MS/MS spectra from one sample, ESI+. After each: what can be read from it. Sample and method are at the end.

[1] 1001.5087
Major, over 15%:
230.112 [C9H16N3O4+]; 337.222; 365.219; 594.325; 772.402; 1001.508 [C50H69N10O12+ precursor]
Minor, up to 15%:
183.148 [C10H19N2O+]; 233.129 [C13H17N2O2+]; 261.121 [C10H13N8O+]; 366.221; 440.249; 505.239; 577.298; 595.326; 596.324; 741.395; 744.412; 773.409
Result: [M+H]+ of C50H68N10O12; a weak lead is CCC(C)C(NC(=O)C1CCCN1C(=O)CNC(=O)C1CCCN1C(=O)C(Cc1ccccc1)NC(=O)C1CCCN1C(=O)C(N)Cc1ccc(O)cc1)C(=O)N1CCCC1C(=O)NC(CC(N)=O)C(=O)O or something close to it. Class: Carboxylic acids and derivatives. Confidence 0.51. Observed at 280 s.
Chance of each structure for C50H68N10O12 [M+H]+: CCC(C)C(NC(=O)C1CCCN1C(=O)CNC(=O)C1CCCN1C(=O)C(Cc1ccccc1)NC(=O)C1CCCN1C(=O)C(N)Cc1ccc(O)cc1)C(=O)N1CCCC1C(=O)NC(CC(N)=O)C(=O)O: 0.38 | none of these: 0.62

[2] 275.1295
Major, over 15%:
159.045 [C10H7O2+ (C6H12O2 lost)]; 177.055 [C10H9O3+ (C6H10O lost)]; 207.065 [C11H11O4+ (C5H8 lost)]
Minor, up to 15%:
103.060; 132.050; 135.020; 135.100; 144.030; 150.023; 160.047; 175.078; 178.061; 189.022; 208.068; 251.028; 263.017; 267.020; 269.036
Result: Likely formula C16H18O4 ([M+H]+, ion C16H19O4+). A better scan would help confirm this. Confidence 0.71. Observed at 296 s.

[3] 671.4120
Major, over 15%:
245.127 [C14H17N2O2+]; 376.223 [C20H30N3O4+]; 473.275 [C25H37N4O5+ (C10H18N2O2 lost)]; 474.278
Minor, up to 15%:
120.080 [C8H10N+]; 126.055; 167.117; 171.148 [C9H19N2O+]; 195.113 [C10H15N2O2+]; 199.143; 217.134 [C13H17N2O+]; 246.130; 263.141; 279.170 [C15H23N2O3+]; 342.184 [C24H24NO+]; 360.192 [C19H26N3O4+]; 377.225; 475.282
Result: [M+H]+ of C35H54N6O7; a weak lead is CC(C)CC(NC(=O)C(Cc1ccccc1)NC(=O)C1CCCN1C(=O)C1CCCN1C(=O)C(NC(=O)C(N)C(C)C)C(C)C)C(=O)O or something close to it. Class: Polypeptides. Confidence 0.58. Observed at 308 s.
Chance of each structure for C35H54N6O7 [M+H]+: CC(C)CC(NC(=O)C(Cc1ccccc1)NC(=O)C1CCCN1C(=O)C1CCCN1C(=O)C(NC(=O)C(N)C(C)C)C(C)C)C(=O)O: 0.58 | CCC(C)C(NC(=O)C(Cc1ccccc1)NC(=O)C1CCCN1C(=O)C1CCCN1C(=O)C(NC(=O)C(N)C(C)C)C(C)C)C(=O)O (in silico): 0.05 | none of these: 0.37

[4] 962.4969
Major, over 15%:
217.133 [C13H17N2O+]; 227.102; 245.129 [C14H17N2O2+]; 268.165 [C13H22N3O3+]; 326.171; 415.234; 471.222; 473.237; 548.270; 549.274; 570.291; 571.291; 740.396; 741.397; 792.391; 793.399; 887.456 [C47H63N6O11+ (CH5N3O lost)]; 962.496 [C48H68N9O12+ precursor]
Result: Likely formula C48H67N9O12 ([M+H]+, ion C48H68N9O12+). Class: Carboxylic acids and derivatives. Confidence 0.84. Observed at 316 s.
Chance of each structure for C48H67N9O12 [M+H]+: CC(NC(=O)C(N)C(C)C)C(=O)N1CCCC1C(=O)NC(Cc1ccccc1)C(=O)N1CCCC1C(=O)NC(CCC(=O)O)C(=O)NC(C(=O)NC(Cc1ccccc1)C(=O)NCC(=O)O)C(C)C (in silico): 0.14 | none of these: 0.86

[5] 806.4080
Major, over 15%:
245.114; 489.234 [C24H33N4O7+]
Minor, up to 15%:
120.080 [C8H10N+]; 169.097 [C8H13N2O2+]; 217.133 [C13H17N2O+]; 219.148 [C13H19N2O+]; 246.117; 247.144 [C14H19N2O2+]; 288.170; 316.165 [C17H22N3O3+]; 318.181 [C17H24N3O3+]; 392.183; 415.233; 490.237; 534.305; 560.271; 562.301; 806.409 [C41H56N7O10+ precursor]
Result: [M+H]+ of C41H55N7O10; a weak lead is CC(NC(=O)C(NC(=O)C(N)Cc1ccccc1)C(C)C)C(=O)N1CCCC1C(=O)NC(Cc1ccccc1)C(=O)N1CCCC1C(=O)NC(CCC(=O)O)C(=O)O or something close to it. Class: Carboxylic acids and derivatives. Confidence 0.60. Observed at 278 s.
Chance of each structure for C41H55N7O10 [M+H]+: CC(NC(=O)C(NC(=O)C(N)Cc1ccccc1)C(C)C)C(=O)N1CCCC1C(=O)NC(Cc1ccccc1)C(=O)N1CCCC1C(=O)NC(CCC(=O)O)C(=O)O: 0.60 | none of these: 0.40

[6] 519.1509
Major, over 15%:
343.117 [C19H19O6+ (C4H9NaO6 lost)]; 344.120
Minor, up to 15%:
207.066 [C11H11O4+]; 208.069; 229.047 [C11H10NaO4+]; 235.045 [C8H11O8+]; 275.130; 303.125; 327.146; 345.123; 359.080; 377.092; 378.096
Result: Likely mycophenolic acid acyl glucuronide, COc1c(C)c2c(c(O)c1CC=C(C)CCC(=O)OC1OC(C(=O)O)C(O)C(O)C1O)C(=O)OC2 or a close isomer (C23H28O12, [M+Na]+). Class: Organooxygen compounds. Confidence 0.73. Observed at 296 s.
Chance of each structure for C23H28O12 [M+Na]+: mycophenolic acid acyl glucuronide, COc1c(C)c2c(c(O)c1CC=C(C)CCC(=O)OC1OC(C(=O)O)C(O)C(O)C1O)C(=O)OC2: 0.73 | mycophenolic acid glucuronide, COc1c(C)c2c(c(OC3OC(C(=O)O)C(O)C(O)C3O)c1CC=C(C)CCC(=O)O)C(=O)OC2: 0.11 | none of these: 0.16

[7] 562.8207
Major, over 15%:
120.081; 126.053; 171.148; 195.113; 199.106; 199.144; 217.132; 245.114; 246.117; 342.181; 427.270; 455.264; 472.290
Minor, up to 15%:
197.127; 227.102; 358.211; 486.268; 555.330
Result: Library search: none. Formula: undetermined. Small ions: 120.081 C8H10N+. Possible markers: 120.081 (phenylalanine immonium). Observed at 312 s.

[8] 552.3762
Major, over 15%:
183.149 [C10H19N2O+]; 211.145 [C11H19N2O2+]; 229.155 [C11H21N2O3+]; 230.157
Minor, up to 15%:
129.103 [C6H13N2O+]; 184.152; 212.146; 278.996; 306.219; 324.226 [C17H30N3O3+]; 325.235; 329.046; 342.238 [C17H32N3O4+]; 375.052; 393.064; 422.292 [C25H36N5O+ (C3H14O5 lost)]; 439.294 [C27H39N2O3+ (CH11N3O3 lost)]; 552.374 [C28H50N5O6+ precursor]
Result: Likely formula C28H49N5O6 ([M+H]+, ion C28H50N5O6+). Confidence 0.77. Observed at 302 s.
Chance of each structure for C28H49N5O6 [M+H]+: CC(C)CC(N)C(=O)N1CCCC1C(=O)NC(CC(C)C)C(=O)N1CCCC1C(=O)NC(CC(C)C)C(=O)O: 0.15 | CCC(C)C(N)C(=O)N1CCCC1C(=O)NC(C(=O)N1CCCC1C(=O)NC(C(=O)O)C(C)CC)C(C)CC (in silico): 0.03 | none of these: 0.82

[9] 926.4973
Major, over 15%:
169.133 [C9H17N2O+]; 197.128 [C10H17N2O2+]; 245.113; 455.266; 554.335; 583.323; 682.390; 683.393; 827.425 [C40H59N8O11+ (C5H9NO lost)]; 926.496 [C45H68N9O12+ precursor]
Minor, up to 15%:
342.181; 355.161; 441.248; 486.269; 555.336; 584.328; 654.396; 684.396
Result: [M+H]+ of C45H67N9O12; a weak lead is CCC(C)C(NC(=O)C(Cc1ccccc1)NC(=O)C1CCCN1C(=O)C1CCCN1C(=O)C(N)C(C)C)C(=O)NC(CCC(N)=O)C(=O)N1CCCC1C(=O)NC(CCC(=O)O)C(=O)O or something close to it. Confidence 0.50. Observed at 272 s.

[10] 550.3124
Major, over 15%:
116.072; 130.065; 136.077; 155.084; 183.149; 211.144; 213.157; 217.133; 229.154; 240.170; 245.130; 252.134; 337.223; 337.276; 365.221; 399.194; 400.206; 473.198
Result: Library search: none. Formula: undetermined. Small ions: 130.065 C9H8N+. Possible markers: 130.065 (indole methylene). Observed at 335 s.

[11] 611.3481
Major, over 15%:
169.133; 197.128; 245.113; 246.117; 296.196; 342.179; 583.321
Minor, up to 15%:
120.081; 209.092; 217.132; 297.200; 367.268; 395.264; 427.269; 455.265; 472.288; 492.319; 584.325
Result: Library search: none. Formula: undetermined. Small ions: 120.081 C8H10N+. Observed at 324 s.

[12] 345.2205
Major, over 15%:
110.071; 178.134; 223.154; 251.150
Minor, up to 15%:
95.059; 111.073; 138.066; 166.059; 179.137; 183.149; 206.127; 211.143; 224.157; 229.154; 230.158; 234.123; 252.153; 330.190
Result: Probably not a sample metabolite as such: magnesium adduct ion, MgC13H34N2O5Na+. Confidence 0.51. Observed at 278 s.

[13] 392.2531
Major, over 15%:
120.081 [C8H10N+]; 233.164 [C14H21N2O+ (C7H13NO3 lost)]; 365.091
Minor, up to 15%:
91.052; 110.071 [C5H8N3+]; 111.070; 121.086; 163.036; 166.052; 167.089; 176.111; 183.147; 188.074; 199.179 [C11H23N2O+ (C10H11NO3 lost)]; 245.185 [C12H25N2O3+ (C9H9NO lost)]; 283.113; 284.131; 366.094
Result: Best ion formula, uncertain: C21H34N3O4+. Confidence 0.56. Observed at 286 s.
Chance of each structure for C21H33N3O4 [M+H]+: Phe-Ile-Ile, CCC(C)C(NC(=O)C(NC(=O)C(N)Cc1ccccc1)C(C)CC)C(=O)O: 0.21 | Phe-Leu-Ile, CCC(C)C(NC(=O)C(CC(C)C)NC(=O)C(N)Cc1ccccc1)C(=O)O: 0.10 | Phe-Leu-Leu, CC(C)CC(NC(=O)C(CC(C)C)NC(=O)C(N)Cc1ccccc1)C(=O)O: 0.05 | Phe-Ile-Leu, CCC(C)C(NC(=O)C(N)Cc1ccccc1)C(=O)NC(CC(C)C)C(=O)O: 0.04 | none of these: 0.60

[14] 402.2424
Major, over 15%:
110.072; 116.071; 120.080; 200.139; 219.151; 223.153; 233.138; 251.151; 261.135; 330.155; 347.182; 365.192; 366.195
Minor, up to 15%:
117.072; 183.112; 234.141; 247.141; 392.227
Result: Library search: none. Formula: undetermined. Small ions: 120.080 C8H10N+, 116.071 C5H10NO2+. Possible markers: 120.080 (phenylalanine immonium). Observed at 281 s.

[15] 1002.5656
Major, over 15%:
213.160 [C11H21N2O2+]; 217.134 [C13H17N2O+]; 229.152; 383.230; 384.229; 427.289; 530.295; 620.344; 627.348; 628.349; 790.414; 1002.562 [C52H76N9O11+ precursor]
Minor, up to 15%:
120.078; 245.128 [C14H17N2O2+]; 286.174; 299.169; 473.279; 791.413
Result: Likely formula C52H75N9O11 ([M+H]+, ion C52H76N9O11+). Confidence 0.84. Observed at 333 s.

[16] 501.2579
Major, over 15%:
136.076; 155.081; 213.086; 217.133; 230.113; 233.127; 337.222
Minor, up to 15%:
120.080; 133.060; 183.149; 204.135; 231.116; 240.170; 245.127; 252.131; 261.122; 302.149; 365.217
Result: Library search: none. Formula: undetermined. Small ions: 136.076 C8H10NO+, 120.080 C8H10N+. Possible markers: 136.076 (tyrosine immonium). Observed at 281 s.

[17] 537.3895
Major, over 15%:
129.103 [C6H13N2O+]; 147.111; 337.253; 483.358 [C30H47N2O3+ (3 H2O lost)]; 484.362; 501.368 [C30H49N2O4+ (2 H2O lost)]; 519.377 [C30H51N2O5+ (H2O lost)]; 537.389 [C30H53N2O6+ precursor]
Minor, up to 15%:
101.108 [C5H13N2+]; 130.084; 161.131 [C12H17+]; 209.133 [C16H17+]; 227.142 [C16H19O+]; 229.157 [C16H21O+]; 299.134 [C14H21NO6+•]; 319.241; 320.243 [C16H34NO5+]; 502.369
Result: [M+H]+ of C30H52N2O6; best candidate, uncertain: Lys-CA, CC(CCC(=O)NC(CCCCN)C(=O)O)C1CCC2C3C(O)CC4CC(O)CCC4(C)C3CC(O)C12C. Class: Steroids and steroid derivatives. Confidence 0.53. Observed at 341 s.
Chance of each structure for C30H52N2O6 [M+H]+: Lys-CA, CC(CCC(=O)NC(CCCCN)C(=O)O)C1CCC2C3C(O)CC4CC(O)CCC4(C)C3CC(O)C12C: 0.53 | none of these: 0.47

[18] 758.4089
Major, over 15%:
217.133 [C13H17N2O+]; 227.103; 245.127 [C14H17N2O2+]; 344.181; 345.184; 588.303
Minor, up to 15%:
199.107 [C9H15N2O3+]; 229.117 [C10H17N2O4+]; 247.129; 268.165 [C13H22N3O3+]; 316.164; 326.171; 387.236; 415.234; 471.222; 491.250; 589.304; 758.408 [C37H56N7O10+ precursor]
Result: Likely formula C37H55N7O10 ([M+H]+, ion C37H56N7O10+). Class: Carboxylic acids and derivatives. Confidence 0.88. Observed at 273 s.
Chance of each structure for C37H55N7O10 [M+H]+: CC(NC(=O)C(N)C(C)C)C(=O)N1CCCC1C(=O)NC(Cc1ccccc1)C(=O)N1CCCC1C(=O)NC(CCC(=O)O)C(=O)NC(C(=O)O)C(C)C (in silico): 0.22 | none of these: 0.78

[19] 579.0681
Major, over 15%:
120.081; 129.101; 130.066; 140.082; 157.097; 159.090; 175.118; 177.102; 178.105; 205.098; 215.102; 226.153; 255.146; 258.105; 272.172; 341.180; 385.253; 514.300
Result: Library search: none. Formula: undetermined. Small ions: 130.066 C9H8N+, 120.081 C8H10N+. Possible markers: 130.066 (indole methylene), 120.081 (phenylalanine immonium). Observed at 337 s.

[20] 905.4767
Major, over 15%:
227.101 [C10H15N2O4+]; 344.181; 345.183; 588.302; 589.306; 659.339; 905.476 [C46H65N8O11+ precursor]
Minor, up to 15%:
120.081 [C8H10N+]; 199.107 [C9H15N2O3+]; 217.132; 245.129 [C14H17N2O2+]; 247.140; 316.164 [C17H22N3O3+]; 318.179; 415.233; 471.224; 491.250; 562.300
Result: [M+H]+ of C46H64N8O11; a weak lead is CC(NC(=O)C(NC(=O)C(N)Cc1ccccc1)C(C)C)C(=O)N1CCCC1C(=O)NC(Cc1ccccc1)C(=O)N1CCCC1C(=O)NC(CCC(=O)O)C(=O)NC(C(=O)O)C(C)C or something close to it. Class: Carboxylic acids and derivatives. Confidence 0.65. Observed at 311 s.
Chance of each structure for C46H64N8O11 [M+H]+: CC(NC(=O)C(NC(=O)C(N)Cc1ccccc1)C(C)C)C(=O)N1CCCC1C(=O)NC(Cc1ccccc1)C(=O)N1CCCC1C(=O)NC(CCC(=O)O)C(=O)NC(C(=O)O)C(C)C: 0.65 | none of these: 0.35

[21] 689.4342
Major, over 15%:
110.071 [C5H8N3+]; 223.155; 229.154 [C11H21N2O3+]; 251.149; 439.291; 689.433 [C34H57N8O7+ precursor]
Minor, up to 15%:
138.067; 178.132 [C10H16N3+]; 183.149 [C10H19N2O+]; 211.142; 224.156; 230.158; 252.152; 342.236; 433.290; 440.294; 461.286; 462.290
Result: [M+H]+ of C34H56N8O7; a weak lead is CC(C)CC(NC(=O)C1CCCN1C(=O)C(CC(C)C)NC(=O)C1CCCN1C(=O)C(CC(C)C)NC(=O)C(N)Cc1cnc[nH]1)C(=O)O or something close to it. Confidence 0.51. Observed at 275 s.
Chance of each structure for C34H56N8O7 [M+H]+: CC(C)CC(NC(=O)C1CCCN1C(=O)C(CC(C)C)NC(=O)C1CCCN1C(=O)C(CC(C)C)NC(=O)C(N)Cc1cnc[nH]1)C(=O)O: 0.31 | CC(C)CC(N)C(=O)NC(Cc1cnc[nH]1)C(=O)NC(CC(C)C)C(=O)N1CCCC1C(=O)NC(CC(C)C)C(=O)N1CCCC1C(=O)O: 0.04 | none of these: 0.65

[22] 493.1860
Major, over 15%:
133.086; 136.076 [C8H10NO+]; 184.072; 207.064; 283.117; 284.123; 311.149; 312.155; 377.125; 378.129; 393.122 [C17H21N4O5S+ (C4H8N2O lost)]; 393.207 [C18H29N6O2S+ (C3O4 lost)]; 447.179 [C20H27N6O4S+ (CH2O2 lost)]; 448.182; 449.175; 475.178; 476.175; 493.187 [C21H29N6O6S+ precursor]
Result: Best ion formula, uncertain: C21H29N6O6S+. Confidence 0.56. Observed at 306 s.

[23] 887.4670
Major, over 15%:
337.223; 365.219; 480.282; 481.284; 772.404; 887.467 [C46H63N8O10+ precursor]
Minor, up to 15%:
120.082; 183.149 [C10H19N2O+]; 211.146; 233.128 [C13H17N2O2+]; 252.134 [C12H18N3O3+]; 261.124 [C14H17N2O3+]; 268.166; 338.225; 366.220; 449.197; 744.404 [C40H54N7O7+ (C6H9NO3 lost)]; 773.402
Result: Likely formula C46H62N8O10 ([M+H]+, ion C46H63N8O10+). Confidence 0.76. Observed at 301 s.
Chance of each structure for C46H62N8O10 [M+H]+: CCC(C)C(NC(=O)C1CCCN1C(=O)CNC(=O)C1CCCN1C(=O)C(Cc1ccccc1)NC(=O)C1CCCN1C(=O)C(N)Cc1ccc(O)cc1)C(=O)N1CCCC1C(=O)O: 0.30 | CC(C)CC(NC(=O)C1CCCN1C(=O)CNC(=O)C1CCCN1C(=O)C(Cc1ccccc1)NC(=O)C1CCCN1C(=O)C(N)Cc1ccc(O)cc1)C(=O)N1CCCC1C(=O)O (in silico): 0.03 | none of these: 0.67

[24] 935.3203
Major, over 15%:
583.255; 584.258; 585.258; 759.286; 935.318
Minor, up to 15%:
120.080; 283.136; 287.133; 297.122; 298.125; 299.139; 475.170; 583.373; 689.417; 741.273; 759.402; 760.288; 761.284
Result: Best ion formula, uncertain: C45H51N4O18+. Observed at 345 s.

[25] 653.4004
Major, over 15%:
126.055 [C6H8NO2+]; 138.055 [C7H8NO2+]; 144.065 [C6H10NO3+]; 168.065 [C8H10NO3+]; 186.075 [C8H12NO4+]; 204.086 [C8H14NO5+]
Minor, up to 15%:
127.059; 139.058; 158.080; 161.133; 169.069; 175.144; 187.078; 205.091; 222.097 [C8H16NO6+]; 321.258; 339.267; 414.301 [C26H40NO3+]
Result: [M+H]+ of C34H56N2O10; a weak lead is CC(=O)NC1C(OC2CCC3(C)C(C2)CC(O)C2C3CCC3(C)C(C(C)CCC(=O)NCC(=O)O)CCC23)OC(CO)C(O)C1O or something close to it. Class: Steroids and steroid derivatives. Confidence 0.50. Observed at 335 s.
Chance of each structure for C34H56N2O10 [M+H]+: CC(=O)NC1C(OC2CC3CC(O)CCC3(C)C3CCC4(C)C(C(C)CCC(=O)NCC(=O)O)CCC4C23)OC(CO)C(O)C1O: 0.30 | CC(=O)NC1C(OC2CCC3(C)C(C2)CC(O)C2C3CCC3(C)C(C(C)CCC(=O)NCC(=O)O)CCC23)OC(CO)C(O)C1O: 0.20 | none of these: 0.50

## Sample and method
Organisms in the study include: Homo sapiens, Rattus norvegicus
Mass spectrometer: maXis
Preparation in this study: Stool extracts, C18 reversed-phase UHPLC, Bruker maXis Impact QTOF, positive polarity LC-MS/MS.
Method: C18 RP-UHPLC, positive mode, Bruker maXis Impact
Material: stool
Data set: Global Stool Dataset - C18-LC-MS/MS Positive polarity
